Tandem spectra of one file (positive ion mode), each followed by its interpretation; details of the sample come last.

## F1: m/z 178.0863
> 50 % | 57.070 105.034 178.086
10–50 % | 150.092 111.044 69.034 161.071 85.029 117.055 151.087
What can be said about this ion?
C10H12NO2+; most likely C10H11NO2 as [M+H]+. No structure assigned. Confidence 0.82. tR 80 s.
Peak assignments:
  57.070 C4H9+
  69.034 C4H5O+
  85.029 C4H5O2+ (C6H7N lost)
  105.034 C7H5O+ (C3H7NO lost)
  111.044 C6H7O2+ (C4H5N lost)
  150.092 C9H12NO+ (CO lost)
  178.086 C10H12NO2+ (precursor)

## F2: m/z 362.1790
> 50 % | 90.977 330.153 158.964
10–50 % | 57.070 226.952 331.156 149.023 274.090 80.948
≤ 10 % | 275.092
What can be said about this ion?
Neutral losses: CH4O to 330.153. Fragments with one fitting formula: 57.070 C4H9+. Formula: undetermined. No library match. tR 304 s.

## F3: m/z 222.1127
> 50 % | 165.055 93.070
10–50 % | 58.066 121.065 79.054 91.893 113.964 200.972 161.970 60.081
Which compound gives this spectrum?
C12H16NO3+; most likely C12H15NO3 as [M+H]+. No structure assigned. Confidence 0.74. tR 345 s.
Peak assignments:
  58.066 C3H8N+
  60.081 C3H10N+
  79.054 C6H7+
  93.070 C7H9+
  121.065 C8H9O+
  165.055 C9H9O3+ (C3H7N lost)

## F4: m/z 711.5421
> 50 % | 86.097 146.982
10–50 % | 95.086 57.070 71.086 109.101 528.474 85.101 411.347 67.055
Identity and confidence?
Fragments with one fitting formula: 109.101 C8H13+, 95.086 C7H11+, 86.097 C5H12N+, 85.101 C6H13+, 71.086 C5H11+, 67.055 C5H7+. Ranked ion formulas (unconfirmed): C38H77N2NaO6P+ (score 0.38, explains 87%). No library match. tR 391 s.

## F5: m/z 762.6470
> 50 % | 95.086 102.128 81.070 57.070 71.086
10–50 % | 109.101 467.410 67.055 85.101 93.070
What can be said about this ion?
Fragments with one fitting formula: 109.101 C8H13+, 102.128 C6H16N+, 95.086 C7H11+, 93.070 C7H9+, 85.101 C6H13+, 81.070 C6H9+, 71.086 C5H11+, 67.055 C5H7+, 57.070 C4H9+. Formula: undetermined. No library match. tR 475 s.

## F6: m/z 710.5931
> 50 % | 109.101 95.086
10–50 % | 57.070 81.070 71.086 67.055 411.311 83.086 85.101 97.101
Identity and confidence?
Ion formula probably C42H80NO7+. tR 481 s.
Peak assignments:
  57.070 C4H9+
  67.055 C5H7+
  71.086 C5H11+
  81.070 C6H9+
  83.086 C6H11+
  85.101 C6H13+
  95.086 C7H11+
  97.101 C7H13+
  109.101 C8H13+
  411.311 C24H43O5+

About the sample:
Species: Homo sapiens
Acquired on: Q Exactive
Run details: material: human milk
